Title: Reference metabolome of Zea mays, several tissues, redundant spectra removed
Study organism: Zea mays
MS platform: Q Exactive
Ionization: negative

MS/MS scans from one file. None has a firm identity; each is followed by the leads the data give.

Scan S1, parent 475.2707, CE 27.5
m/z=145.0296 | intensity=100 | label=C9H5O2-; m/z=117.0347 | intensity=29 | label=C8H5O-; m/z=119.0502 | intensity=29 | label=C8H7O-; m/z=475.2701 | intensity=24 | label=C27H39O7- precursor; m/z=163.0402 | intensity=20 | label=C9H7O3-; m/z=329.2339 | intensity=9 | label=C18H33O5-; m/z=121.0296 | intensity=5 | label=C7H5O2-; m/z=211.1343 | intensity=4 | label=C12H19O3-; m/z=229.1451 | intensity=2; m/z=311.2232 | intensity=2; m/z=59.0139 | intensity=1; m/z=61.9884 | intensity=1; m/z=171.1027 | intensity=1; m/z=293.2132 | intensity=1
Annotation?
Ion formula probably C27H39O7-. Confidence 0.77.

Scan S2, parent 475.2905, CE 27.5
m/z=89.0243 | intensity=100 | label=C3H5O3-; m/z=71.0138 | intensity=90 | label=C3H3O2-; m/z=59.0138 | intensity=86 | label=C2H3O2-; m/z=295.2279 | intensity=67 | label=C18H31O3-; m/z=277.2171 | intensity=27 | label=C18H29O2-; m/z=101.0243 | intensity=27 | label=C4H5O3-; m/z=179.0562 | intensity=26 | label=C6H11O6-; m/z=171.1026 | intensity=18 | label=C9H15O3-; m/z=119.0352 | intensity=14 | label=C4H7O4-; m/z=113.0243 | intensity=13 | label=C5H5O3-; m/z=85.0295 | intensity=9 | label=C4H5O2-; m/z=161.0455 | intensity=7 | label=C6H9O5-; m/z=72.9930 | intensity=5 | label=C2HO3-; m/z=279.2328 | intensity=5 | label=C18H31O2-
Identity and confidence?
Ion formula probably C24H43O9-. Confidence 0.68.

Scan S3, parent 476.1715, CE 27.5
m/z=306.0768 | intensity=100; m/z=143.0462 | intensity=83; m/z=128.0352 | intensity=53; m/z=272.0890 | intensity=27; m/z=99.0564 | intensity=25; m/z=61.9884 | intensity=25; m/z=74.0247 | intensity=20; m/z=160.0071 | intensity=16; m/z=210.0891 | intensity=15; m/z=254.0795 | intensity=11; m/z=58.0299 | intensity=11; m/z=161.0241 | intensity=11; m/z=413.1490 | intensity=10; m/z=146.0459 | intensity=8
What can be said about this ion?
Low-mass fragments fit 146.0459 C5H8NO4-, 143.0462 C5H7N2O3-, 128.0352 C5H6NO3-, 99.0564 C4H7N2O-, 74.0247 C2H4NO2-, 58.0299 C2H4NO-. Ranked ion formulas (unconfirmed): C20H26N7O5S-, score 0.11.

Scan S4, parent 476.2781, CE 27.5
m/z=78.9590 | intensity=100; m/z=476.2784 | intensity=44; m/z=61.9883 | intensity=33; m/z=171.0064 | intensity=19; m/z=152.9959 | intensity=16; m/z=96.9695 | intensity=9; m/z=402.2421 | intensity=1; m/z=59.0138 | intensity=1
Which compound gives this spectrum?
Ranked ion formulas (unconfirmed): C23H43NO7P-, score 0.87. If C23H43NO7P-: peaks explained: 171.0064 C3H8O6P-, 152.9959 C3H6O5P-, 96.9695 H2O4P-, 78.9590 O3P-.

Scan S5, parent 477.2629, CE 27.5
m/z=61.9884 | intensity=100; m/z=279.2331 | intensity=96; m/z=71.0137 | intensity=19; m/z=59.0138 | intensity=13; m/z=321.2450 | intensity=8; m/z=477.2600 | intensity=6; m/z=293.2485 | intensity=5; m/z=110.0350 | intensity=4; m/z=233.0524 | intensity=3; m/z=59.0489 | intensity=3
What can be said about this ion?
Low-mass fragments fit 71.0137 C3H3O2-, 59.0138 C2H3O2-.

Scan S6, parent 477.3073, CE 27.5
m/z=255.2331 | intensity=100 | label=C16H31O2-; m/z=269.2486 | intensity=90 | label=C17H33O2-; m/z=59.0139 | intensity=56 | label=C2H3O2-; m/z=71.0138 | intensity=21 | label=C3H3O2-; m/z=297.2435 | intensity=20 | label=C18H33O3-; m/z=113.0243 | intensity=13 | label=C5H5O3-; m/z=85.0295 | intensity=8 | label=C4H5O2-; m/z=279.2341 | intensity=6; m/z=68.9957 | intensity=5; m/z=73.0293 | intensity=5 | label=C3H5O2-; m/z=101.0242 | intensity=5 | label=C4H5O3-; m/z=89.0243 | intensity=5 | label=C3H5O3-; m/z=112.9858 | intensity=4; m/z=267.2339 | intensity=4
What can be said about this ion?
Ion formula probably C24H45O9-. Confidence 0.82.

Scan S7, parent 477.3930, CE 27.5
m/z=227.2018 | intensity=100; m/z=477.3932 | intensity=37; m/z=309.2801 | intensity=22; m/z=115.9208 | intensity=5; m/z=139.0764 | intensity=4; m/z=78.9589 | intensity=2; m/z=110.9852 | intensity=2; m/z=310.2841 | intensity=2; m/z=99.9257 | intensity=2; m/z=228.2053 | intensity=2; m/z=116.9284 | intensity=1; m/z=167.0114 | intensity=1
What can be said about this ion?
Ranked ion formulas (unconfirmed): C30H53O4-, score 0.49.

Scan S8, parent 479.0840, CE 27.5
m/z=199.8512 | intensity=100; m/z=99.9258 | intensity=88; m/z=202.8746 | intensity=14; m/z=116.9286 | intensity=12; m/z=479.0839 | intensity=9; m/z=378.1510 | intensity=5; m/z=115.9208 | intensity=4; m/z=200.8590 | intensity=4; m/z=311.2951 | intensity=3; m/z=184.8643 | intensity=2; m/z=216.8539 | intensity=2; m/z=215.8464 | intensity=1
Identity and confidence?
Likely inorganic or metal-containing ion. Confidence 0.65.

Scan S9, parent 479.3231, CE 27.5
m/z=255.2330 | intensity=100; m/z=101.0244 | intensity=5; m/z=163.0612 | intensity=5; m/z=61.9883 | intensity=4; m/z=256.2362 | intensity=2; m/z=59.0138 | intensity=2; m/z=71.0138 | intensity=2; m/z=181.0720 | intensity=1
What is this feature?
Ranked ion formulas (unconfirmed): C24H47O9-, score 0.83; C25H43N4O5-, score 0.17. If C24H47O9-: fragments: 255.2330 C16H31O2-, 163.0612 C6H11O5-, 101.0244 C4H5O3-.

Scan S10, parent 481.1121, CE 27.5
m/z=161.0244 | intensity=100 | label=C9H5O3-; m/z=445.1354 | intensity=59 | label=C19H25O12- loss of HCl; m/z=133.0295 | intensity=25 | label=C8H5O2-; m/z=135.0451 | intensity=10 | label=C8H7O2-; m/z=179.0350 | intensity=7 | label=C9H7O4-; m/z=96.9601 | intensity=5; m/z=59.0139 | intensity=4 | label=C2H3O2-; m/z=71.0138 | intensity=3; m/z=89.0245 | intensity=3; m/z=101.0246 | intensity=3; m/z=85.0296 | intensity=1; m/z=121.0506 | intensity=1; m/z=446.1394 | intensity=1; m/z=113.0244 | intensity=1
What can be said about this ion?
Tentatively O=C(C=Cc1ccc(O)c(O)c1)OCC1OC(OCC(O)C(O)CO)C(O)C(O)C1O or a related isomer (C19H26O12, [M+Cl]-). Confidence 0.52.
Possible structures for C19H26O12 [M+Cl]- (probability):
- O=C(C=Cc1ccc(O)c(O)c1)OCC1OC(OCC(O)C(O)CO)C(O)C(O)C1O 0.21
- other 0.79

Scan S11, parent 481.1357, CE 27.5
m/z=153.0193 | intensity=100 | label=C7H5O4-; m/z=481.1352 | intensity=40 | label=C22H25O12- precursor; m/z=168.0426 | intensity=25 | label=C8H8O4-•; m/z=167.0349 | intensity=15 | label=C8H7O4-; m/z=311.0774 | intensity=8 | label=C14H15O8-; m/z=137.9956 | intensity=8; m/z=154.0272 | intensity=7; m/z=152.0114 | intensity=7; m/z=139.0037 | intensity=7; m/z=110.0009 | intensity=6; m/z=297.0618 | intensity=6 | label=C13H13O8-; m/z=125.0243 | intensity=5 | label=C6H5O3-; m/z=123.0450 | intensity=5 | label=C7H7O2-; m/z=169.0506 | intensity=5 | label=C8H9O4-
What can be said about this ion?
Tentatively COc1cc(C(=O)OCC2OC(Oc3cc(O)c(OC)c(OC)c3)C(O)C(O)C2O)ccc1O or a related isomer (C22H26O12, [M-H]-). Confidence 0.52.

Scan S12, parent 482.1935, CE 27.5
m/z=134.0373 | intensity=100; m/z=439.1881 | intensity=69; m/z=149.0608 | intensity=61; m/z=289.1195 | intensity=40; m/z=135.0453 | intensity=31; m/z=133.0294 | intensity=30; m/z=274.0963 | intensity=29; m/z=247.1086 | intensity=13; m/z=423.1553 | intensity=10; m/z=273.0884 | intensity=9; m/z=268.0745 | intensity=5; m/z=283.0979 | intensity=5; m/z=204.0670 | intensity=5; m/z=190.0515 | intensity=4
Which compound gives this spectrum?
Neutral losses: HNCO to 439.1881. Ranked ion formulas (unconfirmed): C25H28N3O7-, score 0.43.

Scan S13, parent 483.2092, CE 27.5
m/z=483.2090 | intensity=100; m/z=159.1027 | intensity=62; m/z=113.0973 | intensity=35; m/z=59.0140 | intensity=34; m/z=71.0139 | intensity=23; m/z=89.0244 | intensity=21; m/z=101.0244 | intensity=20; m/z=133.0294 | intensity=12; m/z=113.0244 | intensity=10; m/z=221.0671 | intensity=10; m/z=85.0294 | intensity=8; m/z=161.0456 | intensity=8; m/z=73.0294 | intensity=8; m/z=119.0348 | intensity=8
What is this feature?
Neutral losses: C12H20O10 to 159.1027. Ranked ion formulas (unconfirmed): C20H35O13-, score 0.60; C21H31N4O9-, score 0.17. The first would be C19H34O11 as [M+HCOO]-. If C20H35O13-: fragment formulas: 221.0671 C8H13O7-, 161.0456 C6H9O5-, 159.1027 C8H15O3-, 133.0294 C8H5O2-, 119.0348 C4H7O4-, 113.0973 C7H13O-, 113.0244 C5H5O3-, 101.0244 C4H5O3-, 89.0244 C3H5O3-, 85.0294 C4H5O2-, 73.0294 C3H5O2-, 71.0139 C3H3O2-, 59.0140 C2H3O2-.

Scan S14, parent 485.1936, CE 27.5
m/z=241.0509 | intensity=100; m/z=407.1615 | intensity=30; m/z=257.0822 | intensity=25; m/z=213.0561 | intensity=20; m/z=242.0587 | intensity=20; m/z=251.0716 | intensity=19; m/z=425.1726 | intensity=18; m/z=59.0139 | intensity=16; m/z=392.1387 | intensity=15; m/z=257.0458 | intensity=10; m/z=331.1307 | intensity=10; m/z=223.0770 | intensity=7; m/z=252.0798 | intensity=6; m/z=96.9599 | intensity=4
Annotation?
Neutral losses: C2H4O2 to 425.1726. Low-mass fragments fit 59.0139 C2H3O2-.

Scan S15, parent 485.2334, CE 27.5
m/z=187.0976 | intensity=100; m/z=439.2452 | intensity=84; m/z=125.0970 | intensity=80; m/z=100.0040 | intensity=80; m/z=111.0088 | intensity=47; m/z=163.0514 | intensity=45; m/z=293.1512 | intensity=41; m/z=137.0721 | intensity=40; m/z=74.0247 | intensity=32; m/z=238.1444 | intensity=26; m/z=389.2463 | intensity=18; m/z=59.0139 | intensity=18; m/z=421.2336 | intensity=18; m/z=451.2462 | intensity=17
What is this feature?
Neutral losses: H2S to 451.2462. Low-mass fragments fit 137.0721 C7H9N2O-, 125.0970 C8H13O-, 111.0088 C5H3O3-, 100.0040 C3H2NO3-, 74.0247 C2H4NO2-, 59.0139 C2H3O2-.
